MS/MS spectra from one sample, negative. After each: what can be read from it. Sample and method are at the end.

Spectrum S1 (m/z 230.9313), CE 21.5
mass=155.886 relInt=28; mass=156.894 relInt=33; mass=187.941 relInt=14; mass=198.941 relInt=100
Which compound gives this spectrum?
Reads as inorganic or metal-containing ion. Retention time: 2058 s.

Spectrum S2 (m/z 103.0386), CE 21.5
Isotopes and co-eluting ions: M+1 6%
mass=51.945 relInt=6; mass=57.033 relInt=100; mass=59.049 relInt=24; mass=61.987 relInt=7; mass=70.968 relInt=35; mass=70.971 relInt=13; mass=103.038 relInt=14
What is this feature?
Precursor loses CO2 to 59.049, CH2O2 to 57.033. Formula: undetermined. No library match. Retention time: 2059 s.

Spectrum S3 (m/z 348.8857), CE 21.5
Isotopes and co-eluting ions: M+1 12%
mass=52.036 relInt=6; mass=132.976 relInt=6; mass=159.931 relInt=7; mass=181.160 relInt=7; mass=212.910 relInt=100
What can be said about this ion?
Reads as inorganic or metal-containing ion. Retention time: 2059 s.

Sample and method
Species: Solanum lycopersicum
MS platform: Thermo Q Exactive Plus Orbitrap
Study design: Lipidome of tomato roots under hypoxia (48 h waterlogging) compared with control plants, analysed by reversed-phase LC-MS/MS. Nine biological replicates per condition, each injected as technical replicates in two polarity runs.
Sample: treatment: control (no waterlogging); method: C30 reversed phase, negative mode; material: roots; strain: Moneymaker; extract: isopropanol/chloroform/methanol lipid extraction
Title: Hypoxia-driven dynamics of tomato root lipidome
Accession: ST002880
